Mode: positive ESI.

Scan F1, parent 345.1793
weak (<25%)	157.134 [C8H17N2O+] / 160.131 / 185.130 / 203.124 / 231.119 / 345.180 [C19H25N2O4+ (precursor)]
strong (>25%)	202.121 [C13H16NO+] / 230.116 [C14H16NO2+]
Assignment: Ion C19H25N2O4+, likely [M+H]+ of C19H24N2O4; structure open. This scan alone may not settle the call. Elutes at 3.8 min.

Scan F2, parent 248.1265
weak (<25%)	90.036 / 105.071 [C8H9+] / 116.049 [C8H6N+] / 131.046 / 132.052 / 133.057 / 134.984 / 172.025 / 202.121 [C13H16NO+ (loss of CH2O2)] / 203.128
strong (>25%)	116.071 [C5H10NO2+] / 248.127 [C14H18NO3+ (precursor)]
Assignment: Ion C14H18NO3+, likely [M+H]+ of C14H17NO3; structure open. Likely class: Carboxylic acids and derivatives. This scan alone may not settle the call. Elutes at 3.8 min.

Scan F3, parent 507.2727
weak (<25%)	119.087 / 123.078 / 126.022 [C2H8NO3S+] / 137.096 [C9H13O+] / 144.100 [C7H14NO2+] / 175.149 / 203.140 / 213.122 [C10H17N2O3+] / 221.151 [C14H21O2+] / 346.163 / 381.274 / 383.260
strong (>25%)	382.258 / 507.272
Assignment: Tentative composition C23H43N2O8S+. Elutes at 3.8 min.
Candidates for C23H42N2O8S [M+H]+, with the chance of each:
  C[N+](C)(C)CC(CC(=O)[O-])OC(=O)CCCCCCCC=CCCCC(=O)NCCS(=O)(=O)O (in silico), p=0.19
  none of these, p=0.81

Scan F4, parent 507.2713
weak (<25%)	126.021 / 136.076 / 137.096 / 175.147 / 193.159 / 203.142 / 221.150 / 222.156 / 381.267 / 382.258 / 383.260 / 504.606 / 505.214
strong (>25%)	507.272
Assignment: Low-mass fragments fit 136.076 C8H10NO+. Elutes at 3.8 min.

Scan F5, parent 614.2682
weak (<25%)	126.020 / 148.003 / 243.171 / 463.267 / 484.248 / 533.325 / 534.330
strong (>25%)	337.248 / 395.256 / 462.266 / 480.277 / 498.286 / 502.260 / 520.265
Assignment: No annotation. Elutes at 3.9 min.

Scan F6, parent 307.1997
weak (<25%)	121.084 / 161.136 / 221.131 / 233.162 [C14H21N2O+ (loss of C3H6O2)] / 271.204 / 289.209 / 291.204 / 305.069 / 305.210
strong (>25%)	86.097 [C5H12N+] / 120.081 [C8H10N+] / 160.132 [C8H18NO2+] / 180.099 / 307.200 [C17H27N2O3+ (precursor)]
Assignment: Ion C17H27N2O3+, likely [M+H]+ of C17H26N2O3; structure open. Likely class: Carboxylic acids and derivatives. Elutes at 3.9 min.

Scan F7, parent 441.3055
weak (<25%)	86.097 [C5H12N+] / 116.074 / 132.081 [C9H10N+] / 146.073 / 152.057 / 199.140 / 199.179 [C11H23N2O+] / 216.143 / 324.223 / 371.254 [C19H35N2O5+ (loss of C3H6N2)] / 439.184 / 439.233
strong (>25%)	215.137 [C10H19N2O3+] / 441.305 [C22H41N4O5+ (precursor)]
Assignment: Tentative composition C22H41N4O5+. This scan alone may not settle the call. Elutes at 3.9 min.

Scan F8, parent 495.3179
weak (<25%)	120.081 [C8H10N+] / 126.023 / 147.117 [C11H15+] / 184.070 [C7H10N3O3+] / 184.132 [C10H18NO2+] / 213.158 [C11H21N2O2+] / 214.125 / 283.199 [C15H27N2O3+] / 312.192 / 337.251 / 462.264 / 463.274 / 480.276
strong (>25%)	213.122 [C10H17N2O3+]
Assignment: Tentative composition C25H43N4O6+. Elutes at 3.9 min.

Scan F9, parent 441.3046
weak (<25%)	86.096 [C5H12N+] / 121.035 / 180.099 / 199.174 / 211.148 [C16H19+] / 216.139 / 300.108 / 341.206 [C17H29N2O5+] / 410.194 / 434.708 / 439.232
strong (>25%)	215.138 [C10H19N2O3+] / 441.308 [C22H41N4O5+ (precursor)]
Assignment: Tentative composition C22H41N4O5+. Elutes at 3.9 min.

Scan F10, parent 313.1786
weak (<25%)	183.119 / 195.113 / 207.114 / 209.131 [C16H17+] / 268.177
strong (>25%)	211.110 [C15H15O+] / 267.173 [C19H23O+ (loss of CH2O2)] / 313.176 [C20H25O3+ (precursor)]
Assignment: Ion C20H25O3+, likely [M+H]+ of C20H24O3; structure open. This scan alone may not settle the call. Elutes at 4.0 min.

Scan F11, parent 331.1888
weak (<25%)	75.046 / 169.100 [C13H13+] / 173.097 / 187.112 [C13H15O+] / 211.146 [C16H19+] / 249.162 [C19H21+ (loss of CH6O4)] / 286.188 / 297.181 / 313.178 [C20H25O3+ (loss of H2O)]
strong (>25%)	211.112 [C15H15O+] / 267.174 [C19H23O+ (loss of CH2O2 + H2O)] / 268.178 / 285.182 [C19H25O2+ (loss of CH2O2)] / 331.190 [C20H27O4+ (precursor)]
Assignment: [M+H]+ of C20H26O4; a weak lead is 15-Hydroxy-7-oxodehydroabietic acid, CC(C)(O)c1ccc2c(c1)C(=O)CC1C(C)(C(=O)O)CCCC21C or something close to it. Elutes at 4.0 min.
Candidates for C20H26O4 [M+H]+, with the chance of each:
  15-Hydroxy-7-oxodehydroabietic acid, CC(C)(O)c1ccc2c(c1)C(=O)CC1C(C)(C(=O)O)CCCC21C, p=0.23
  C=C(CO)c1ccc2c(c1)C(O)CC1C(C)(C(=O)O)CCCC21C, p=0.12
  none of these, p=0.65

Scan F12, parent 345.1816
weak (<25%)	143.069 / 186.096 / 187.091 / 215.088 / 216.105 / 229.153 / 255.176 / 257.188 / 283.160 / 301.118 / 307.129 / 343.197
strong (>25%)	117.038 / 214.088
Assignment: Tentative composition C19H25N2O4+. This scan alone may not settle the call. Much of the strong signal is not assigned to this ion. Elutes at 4.0 min.

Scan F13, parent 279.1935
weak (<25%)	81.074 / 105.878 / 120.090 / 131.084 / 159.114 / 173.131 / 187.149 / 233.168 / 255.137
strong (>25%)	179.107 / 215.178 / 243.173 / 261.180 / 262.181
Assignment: Ion formula C17H27O3+; adduct and structure open. Elutes at 4.0 min.

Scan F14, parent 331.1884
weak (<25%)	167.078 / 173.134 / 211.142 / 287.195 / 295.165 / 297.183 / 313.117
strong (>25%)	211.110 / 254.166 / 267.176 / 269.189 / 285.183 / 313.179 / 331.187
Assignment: Ion formula C20H27O4+; adduct and structure open. Elutes at 4.0 min.

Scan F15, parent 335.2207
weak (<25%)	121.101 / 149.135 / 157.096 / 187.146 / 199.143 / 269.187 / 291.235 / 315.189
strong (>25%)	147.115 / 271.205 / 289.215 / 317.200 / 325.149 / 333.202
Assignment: Ion C20H31O4+, likely [M+H]+ of C20H30O4; structure open. Elutes at 4.1 min.

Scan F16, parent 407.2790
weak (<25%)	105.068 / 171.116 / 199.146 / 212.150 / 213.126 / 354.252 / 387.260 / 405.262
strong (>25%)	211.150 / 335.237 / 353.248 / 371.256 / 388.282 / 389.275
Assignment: Tentative composition C24H39O5+. Elutes at 4.1 min.

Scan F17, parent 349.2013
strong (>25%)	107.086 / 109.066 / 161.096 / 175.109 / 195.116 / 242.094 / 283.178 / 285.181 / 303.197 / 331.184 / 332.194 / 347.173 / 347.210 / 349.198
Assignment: Ion formula C20H29O5+; adduct and structure open. This scan alone may not settle the call. Elutes at 4.1 min.

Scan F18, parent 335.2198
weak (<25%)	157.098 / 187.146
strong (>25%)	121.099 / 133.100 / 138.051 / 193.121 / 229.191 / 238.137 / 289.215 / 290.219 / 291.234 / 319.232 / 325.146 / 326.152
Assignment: Ion C20H31O4+, likely [M+H]+ of C20H30O4; structure open. Elutes at 4.1 min.

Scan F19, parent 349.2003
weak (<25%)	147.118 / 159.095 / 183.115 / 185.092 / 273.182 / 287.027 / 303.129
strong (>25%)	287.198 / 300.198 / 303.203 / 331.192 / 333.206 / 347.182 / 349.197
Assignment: Ion formula C20H29O5+; adduct and structure open. This scan alone may not settle the call. Much of the strong signal is not assigned to this ion. Elutes at 4.1 min.

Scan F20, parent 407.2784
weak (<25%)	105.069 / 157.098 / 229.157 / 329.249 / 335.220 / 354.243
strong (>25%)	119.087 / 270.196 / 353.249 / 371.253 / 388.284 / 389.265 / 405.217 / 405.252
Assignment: Ion formula C24H39O5+; adduct and structure open. Elutes at 4.1 min.

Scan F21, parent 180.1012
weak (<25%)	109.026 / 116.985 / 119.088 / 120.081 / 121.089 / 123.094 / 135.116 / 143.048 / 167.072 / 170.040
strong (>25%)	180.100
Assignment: Ion C10H14NO2+, likely [M+H]+ of C10H13NO2; structure open. Elutes at 4.1 min.

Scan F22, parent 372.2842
weak (<25%)	126.091 [C7H12NO+] / 211.148 [C16H19+] / 227.173 [C12H23N2O2+] / 232.099 / 259.167 / 317.210 / 337.246 [C19H33N2O3+ (loss of H2O + NH3)] / 355.262
strong (>25%)	86.097 [C5H12N+] / 147.118 / 160.132 [C8H18NO2+] / 185.161 / 213.159 [C11H21N2O2+] / 372.283 [C19H38N3O4+ (precursor)]
Assignment: Tentative composition C19H38N3O4+. Elutes at 4.1 min.

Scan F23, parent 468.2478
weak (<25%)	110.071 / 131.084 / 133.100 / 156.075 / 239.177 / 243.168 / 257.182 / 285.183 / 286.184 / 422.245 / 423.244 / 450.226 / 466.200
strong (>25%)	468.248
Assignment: Precursor loses CH2O2 to 422.245. Low-mass fragments fit 133.100 C10H13+. Elutes at 4.1 min.

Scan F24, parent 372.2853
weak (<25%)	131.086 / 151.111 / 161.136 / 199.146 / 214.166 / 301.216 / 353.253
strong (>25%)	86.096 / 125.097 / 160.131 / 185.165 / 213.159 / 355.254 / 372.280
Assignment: Low-mass fragments fit 131.086 C10H11+, 86.096 C5H12N+. Possible markers: 86.096 (leucine or isoleucine immonium). Elutes at 4.1 min.

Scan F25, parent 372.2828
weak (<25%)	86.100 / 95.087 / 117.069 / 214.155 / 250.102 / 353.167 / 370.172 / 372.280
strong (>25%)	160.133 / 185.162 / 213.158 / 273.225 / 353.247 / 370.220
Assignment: Tentative composition C19H38N3O4+. This scan alone may not settle the call. Elutes at 4.2 min.

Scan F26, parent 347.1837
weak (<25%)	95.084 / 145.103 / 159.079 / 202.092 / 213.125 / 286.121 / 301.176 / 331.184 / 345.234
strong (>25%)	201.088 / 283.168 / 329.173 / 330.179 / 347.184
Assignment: Ion C20H27O5+, likely [M+H]+ of C20H26O5; structure open. Elutes at 4.2 min.

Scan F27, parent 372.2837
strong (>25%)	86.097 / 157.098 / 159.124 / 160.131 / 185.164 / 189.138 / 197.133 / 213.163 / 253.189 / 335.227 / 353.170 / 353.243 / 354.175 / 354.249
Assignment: Tentative composition C19H38N3O4+. This scan alone may not settle the call. Elutes at 4.2 min.

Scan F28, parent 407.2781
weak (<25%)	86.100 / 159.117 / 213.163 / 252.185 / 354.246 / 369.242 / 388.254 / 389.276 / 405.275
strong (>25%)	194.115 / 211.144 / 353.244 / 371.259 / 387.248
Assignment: Ion formula C24H39O5+; adduct and structure open. Elutes at 4.2 min.

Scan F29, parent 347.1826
weak (<25%)	143.086 [C11H11+] / 201.088 / 213.090 [C14H13O2+] / 215.108 / 284.168 / 285.184 [C19H25O2+ (loss of CH2O3)] / 330.178 / 345.166 / 345.245
strong (>25%)	189.088 / 237.162 [C18H21+] / 283.168 [C19H23O2+ (loss of CH2O2 + H2O)] / 329.175 [C20H25O4+ (loss of H2O)] / 347.182 [C20H27O5+ (precursor)]
Assignment: Ion C20H27O5+, likely [M+H]+ of C20H26O5; structure open. Elutes at 4.2 min.

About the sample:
Organism or sample type: Mus musculus
Mass spectrometer: maXis
Preparation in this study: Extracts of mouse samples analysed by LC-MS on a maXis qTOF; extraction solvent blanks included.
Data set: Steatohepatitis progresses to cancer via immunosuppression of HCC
